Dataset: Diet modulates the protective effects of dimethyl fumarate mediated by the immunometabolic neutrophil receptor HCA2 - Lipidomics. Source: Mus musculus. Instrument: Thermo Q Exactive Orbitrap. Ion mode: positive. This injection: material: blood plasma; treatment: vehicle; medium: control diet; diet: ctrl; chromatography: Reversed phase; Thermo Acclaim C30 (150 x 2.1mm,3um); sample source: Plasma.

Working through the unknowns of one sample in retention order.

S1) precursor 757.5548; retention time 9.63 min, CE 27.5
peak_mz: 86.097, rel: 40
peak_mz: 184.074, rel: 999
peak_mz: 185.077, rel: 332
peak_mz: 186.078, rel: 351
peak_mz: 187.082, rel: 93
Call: Likely the lipid PC 34:3 (C42H78NO8P, [M+H]+). What was isolated is the M+1 isotope of that ion. Confidence 0.81. The spectrum may be mixed.

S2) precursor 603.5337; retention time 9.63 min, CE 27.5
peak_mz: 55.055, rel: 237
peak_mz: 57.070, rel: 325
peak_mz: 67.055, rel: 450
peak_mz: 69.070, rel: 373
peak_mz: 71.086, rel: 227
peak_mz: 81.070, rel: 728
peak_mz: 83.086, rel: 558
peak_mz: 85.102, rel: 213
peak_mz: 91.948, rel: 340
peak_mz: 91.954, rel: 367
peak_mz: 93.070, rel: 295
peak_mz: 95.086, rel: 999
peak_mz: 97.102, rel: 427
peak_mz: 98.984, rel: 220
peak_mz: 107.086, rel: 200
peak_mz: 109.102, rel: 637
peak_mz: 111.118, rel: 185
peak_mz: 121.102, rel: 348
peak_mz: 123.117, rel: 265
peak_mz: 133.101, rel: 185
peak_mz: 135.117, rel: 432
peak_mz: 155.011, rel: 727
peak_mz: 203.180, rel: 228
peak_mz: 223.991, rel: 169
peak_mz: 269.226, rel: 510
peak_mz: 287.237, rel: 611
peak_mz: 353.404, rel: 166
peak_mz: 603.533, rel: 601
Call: Tentative composition C39H71O4+. Confidence 0.66.
Peaks: 55.055 C4H7+ | 57.070 C4H9+ | 67.055 C5H7+ | 69.070 C5H9+ | 71.086 C5H11+ | 81.070 C6H9+ | 83.086 C6H11+ | 85.102 C6H13+ | 93.070 C7H9+ | 95.086 C7H11+ | 97.102 C7H13+ | 107.086 C8H11+ | 109.102 C8H13+ | 111.118 C8H15+ | 121.102 C9H13+ | 123.117 C9H15+ | 133.101 C10H13+ | 135.117 C10H15+ | 203.180 C15H23+ | 269.226 C20H29+ | 287.237 C20H31O+ | 603.533 precursor

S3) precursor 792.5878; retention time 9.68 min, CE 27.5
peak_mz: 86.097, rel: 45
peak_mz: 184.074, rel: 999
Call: Likely the lipid PC O-38:6 (C46H82NO7P, [M+H]+). Confidence 0.87.
Peaks: 86.097 C5H12N+ | 184.074 C5H15NO4P+

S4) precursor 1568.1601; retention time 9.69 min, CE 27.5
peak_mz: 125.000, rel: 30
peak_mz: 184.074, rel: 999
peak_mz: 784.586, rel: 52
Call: Likely the lipid PC 36:3 (C44H82NO8P, [2M+H]+). Another ion of the same compound would help confirm this. Confidence 0.80.
Peaks: 184.074 C5H15NO4P+

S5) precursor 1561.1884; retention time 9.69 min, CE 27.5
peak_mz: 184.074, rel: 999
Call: Tentative composition C86H168N3O16P2+.
Peaks: 184.074 C5H15NO4P+

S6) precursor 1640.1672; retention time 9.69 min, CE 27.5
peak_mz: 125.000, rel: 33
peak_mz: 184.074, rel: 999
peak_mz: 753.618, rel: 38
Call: Tentative composition C94H165N2O16P2+.
Peaks: 184.074 C5H15NO4P+

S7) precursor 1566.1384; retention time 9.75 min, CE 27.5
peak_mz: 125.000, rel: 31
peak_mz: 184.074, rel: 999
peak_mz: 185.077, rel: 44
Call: Tentative composition C86H164N2NaO16P2+.

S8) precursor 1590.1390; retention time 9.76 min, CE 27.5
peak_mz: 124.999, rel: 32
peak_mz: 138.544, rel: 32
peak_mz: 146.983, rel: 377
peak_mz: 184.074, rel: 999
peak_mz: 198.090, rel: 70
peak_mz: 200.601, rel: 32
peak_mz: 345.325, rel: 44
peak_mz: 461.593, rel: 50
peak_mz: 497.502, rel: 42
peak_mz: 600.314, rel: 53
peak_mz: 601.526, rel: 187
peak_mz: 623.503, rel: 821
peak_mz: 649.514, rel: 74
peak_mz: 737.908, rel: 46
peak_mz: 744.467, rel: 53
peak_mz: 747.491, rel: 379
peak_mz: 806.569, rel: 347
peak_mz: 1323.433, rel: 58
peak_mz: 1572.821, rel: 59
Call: Tentative composition C88H164N2NaO16P2+. Another ion of the same compound would help confirm this. Much of the strong signal is not assigned to this ion.

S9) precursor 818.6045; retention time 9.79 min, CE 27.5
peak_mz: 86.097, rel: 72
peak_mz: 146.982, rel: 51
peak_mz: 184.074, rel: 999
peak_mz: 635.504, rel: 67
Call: C48H85NO7P+; most likely C48H84NO7P as [M+H]+. No structure assigned. Likely class: Glycerophospholipids. Confidence 0.89.
Peaks: 86.097 C5H12N+ | 184.074 C5H15NO4P+

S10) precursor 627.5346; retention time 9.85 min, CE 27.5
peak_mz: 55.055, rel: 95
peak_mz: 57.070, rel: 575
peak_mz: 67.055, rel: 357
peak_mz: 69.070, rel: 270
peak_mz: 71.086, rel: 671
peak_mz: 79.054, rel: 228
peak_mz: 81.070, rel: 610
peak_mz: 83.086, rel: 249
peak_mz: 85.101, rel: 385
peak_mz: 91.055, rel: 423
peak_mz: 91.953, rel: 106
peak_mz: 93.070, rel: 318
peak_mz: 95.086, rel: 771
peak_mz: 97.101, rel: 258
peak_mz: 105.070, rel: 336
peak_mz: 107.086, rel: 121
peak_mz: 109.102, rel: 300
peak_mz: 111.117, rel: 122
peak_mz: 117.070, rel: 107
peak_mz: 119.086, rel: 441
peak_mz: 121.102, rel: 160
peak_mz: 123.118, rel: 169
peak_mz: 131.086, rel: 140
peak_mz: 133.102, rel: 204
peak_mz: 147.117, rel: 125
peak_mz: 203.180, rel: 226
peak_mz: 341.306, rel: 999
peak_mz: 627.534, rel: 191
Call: Tentative composition C41H71O4+. Confidence 0.51.
Peaks: 55.055 C4H7+ | 57.070 C4H9+ | 67.055 C5H7+ | 69.070 C5H9+ | 71.086 C5H11+ | 79.054 C6H7+ | 81.070 C6H9+ | 83.086 C6H11+ | 85.101 C6H13+ | 91.055 C7H7+ | 93.070 C7H9+ | 95.086 C7H11+ | 97.101 C7H13+ | 105.070 C8H9+ | 107.086 C8H11+ | 109.102 C8H13+ | 111.117 C8H15+ | 117.070 C9H9+ | 119.086 C9H11+ | 121.102 C9H13+ | 123.118 C9H15+ | 131.086 C10H11+ | 133.102 C10H13+ | 147.117 C11H15+ | 203.180 C15H23+ | 341.306 C21H41O3+ | 627.534 precursor

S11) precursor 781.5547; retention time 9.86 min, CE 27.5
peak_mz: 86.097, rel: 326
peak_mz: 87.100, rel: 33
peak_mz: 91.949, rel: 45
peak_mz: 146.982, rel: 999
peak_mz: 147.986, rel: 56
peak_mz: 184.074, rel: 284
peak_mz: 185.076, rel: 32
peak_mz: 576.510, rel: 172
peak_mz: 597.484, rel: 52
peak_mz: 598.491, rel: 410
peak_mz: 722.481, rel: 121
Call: Losses from the precursor: C3H9N to 722.481. Low-mass fragments fit 86.097 C5H12N+. Formula: undetermined. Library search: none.

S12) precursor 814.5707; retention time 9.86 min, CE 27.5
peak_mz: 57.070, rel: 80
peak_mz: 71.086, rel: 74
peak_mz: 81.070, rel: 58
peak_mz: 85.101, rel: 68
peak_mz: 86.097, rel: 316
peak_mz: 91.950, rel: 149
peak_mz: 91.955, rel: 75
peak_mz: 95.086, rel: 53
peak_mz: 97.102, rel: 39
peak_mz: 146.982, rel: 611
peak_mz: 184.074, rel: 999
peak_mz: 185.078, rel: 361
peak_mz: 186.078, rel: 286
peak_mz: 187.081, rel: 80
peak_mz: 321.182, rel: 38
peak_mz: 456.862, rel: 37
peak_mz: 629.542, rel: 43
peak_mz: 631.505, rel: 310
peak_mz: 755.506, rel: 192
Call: Tentative composition C46H82NNaO7P+. Likely class: Glycerophospholipids. A better scan would help confirm this. Confidence 0.72.
Peaks: 57.070 C4H9+ | 71.086 C5H11+ | 81.070 C6H9+ | 85.101 C6H13+ | 86.097 C5H12N+ | 95.086 C7H11+ | 146.982 C2H5NaO4P+ | 755.506 C43H73NaO7P+ (C3H9N lost)

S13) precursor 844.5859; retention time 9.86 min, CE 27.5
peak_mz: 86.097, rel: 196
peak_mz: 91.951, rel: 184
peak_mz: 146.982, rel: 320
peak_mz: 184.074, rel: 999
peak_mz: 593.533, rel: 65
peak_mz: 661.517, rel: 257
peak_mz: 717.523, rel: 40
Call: Tentative composition C49H83NO8P+.
Peaks: 86.097 C5H12N+ | 184.074 C5H15NO4P+ | 717.523 C43H74O6P+ (C6H9NO2 lost)

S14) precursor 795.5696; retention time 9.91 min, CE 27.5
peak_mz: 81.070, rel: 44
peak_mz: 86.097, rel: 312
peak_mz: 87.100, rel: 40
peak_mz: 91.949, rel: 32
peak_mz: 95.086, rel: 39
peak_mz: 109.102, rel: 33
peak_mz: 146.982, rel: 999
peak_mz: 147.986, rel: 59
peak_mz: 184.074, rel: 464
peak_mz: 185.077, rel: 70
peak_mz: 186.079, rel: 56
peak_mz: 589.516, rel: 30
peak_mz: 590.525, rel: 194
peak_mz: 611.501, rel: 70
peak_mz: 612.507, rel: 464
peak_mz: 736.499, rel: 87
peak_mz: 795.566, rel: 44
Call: Tentative composition C45H81NO8P+. What was isolated is the M+1 isotope of that ion. Confidence 0.83.

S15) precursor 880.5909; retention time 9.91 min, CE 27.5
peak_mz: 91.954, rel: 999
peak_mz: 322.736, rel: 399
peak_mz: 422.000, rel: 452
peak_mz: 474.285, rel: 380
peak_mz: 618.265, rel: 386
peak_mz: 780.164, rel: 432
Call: Tentative composition C45H87NO13P+. A better scan would help confirm this. Much of the strong signal is not assigned to this ion.

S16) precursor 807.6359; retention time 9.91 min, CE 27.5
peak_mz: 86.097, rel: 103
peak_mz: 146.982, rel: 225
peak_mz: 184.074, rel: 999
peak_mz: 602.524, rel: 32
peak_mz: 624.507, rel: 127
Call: Tentatively the lipid SM 42:5;O2 (C47H87N2O6P, [M+H]+). Confidence 0.69. The spectrum may be mixed.
Peaks: 86.097 C5H12N+ | 184.074 C5H15NO4P+

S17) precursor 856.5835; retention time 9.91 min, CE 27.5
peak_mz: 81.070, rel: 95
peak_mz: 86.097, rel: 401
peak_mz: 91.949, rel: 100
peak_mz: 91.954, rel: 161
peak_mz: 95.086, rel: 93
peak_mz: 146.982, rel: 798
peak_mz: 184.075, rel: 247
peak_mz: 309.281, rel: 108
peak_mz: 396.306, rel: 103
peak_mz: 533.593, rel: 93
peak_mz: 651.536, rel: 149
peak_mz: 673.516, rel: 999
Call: C48H84NNaO8P+; most likely C48H84NO8P as [M+Na]+. No structure assigned. Likely class: Glycerophospholipids. A better scan would help confirm this. Confidence 0.85.
Peaks: 81.070 C6H9+ | 86.097 C5H12N+ | 95.086 C7H11+ | 146.982 C2H5NaO4P+ | 309.281 C20H37O2+

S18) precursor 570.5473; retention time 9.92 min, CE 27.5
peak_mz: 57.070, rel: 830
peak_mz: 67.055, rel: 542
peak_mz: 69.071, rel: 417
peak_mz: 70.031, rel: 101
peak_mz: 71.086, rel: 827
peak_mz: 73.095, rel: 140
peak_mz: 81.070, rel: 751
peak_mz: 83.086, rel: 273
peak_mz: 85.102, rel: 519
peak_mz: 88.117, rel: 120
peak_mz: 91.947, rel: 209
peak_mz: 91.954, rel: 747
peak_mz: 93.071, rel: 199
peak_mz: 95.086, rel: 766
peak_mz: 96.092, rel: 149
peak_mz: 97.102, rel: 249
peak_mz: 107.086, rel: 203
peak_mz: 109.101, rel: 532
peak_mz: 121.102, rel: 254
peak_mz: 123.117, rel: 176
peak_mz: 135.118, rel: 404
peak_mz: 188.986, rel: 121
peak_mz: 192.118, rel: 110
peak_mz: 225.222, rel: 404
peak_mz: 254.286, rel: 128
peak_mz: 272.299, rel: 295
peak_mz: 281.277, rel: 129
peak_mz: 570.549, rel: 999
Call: Formula candidates: C35H72NO4+, score 0.50. Under C35H72NO4+: peaks explained: 254.286 C17H36N+, 225.222 C15H29O+, 135.118 C10H15+, 123.117 C9H15+, 121.102 C9H13+, 109.101 C8H13+, 107.086 C8H11+, 97.102 C7H13+, 95.086 C7H11+, 93.071 C7H9+, 85.102 C6H13+, 83.086 C6H11+, 81.070 C6H9+, 71.086 C5H11+, 69.071 C5H9+, 67.055 C5H7+, 57.070 C4H9+. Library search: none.

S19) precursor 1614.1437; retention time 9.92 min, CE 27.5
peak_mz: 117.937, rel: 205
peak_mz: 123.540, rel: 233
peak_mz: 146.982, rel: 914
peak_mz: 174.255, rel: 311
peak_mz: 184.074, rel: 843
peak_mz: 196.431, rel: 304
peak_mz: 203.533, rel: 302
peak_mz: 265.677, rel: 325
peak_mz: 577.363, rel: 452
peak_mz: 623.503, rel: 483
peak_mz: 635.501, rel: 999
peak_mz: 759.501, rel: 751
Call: Tentative composition C90H164N2NaO16P2+. Another ion of the same compound would help confirm this. Much of the strong signal is not assigned to this ion.
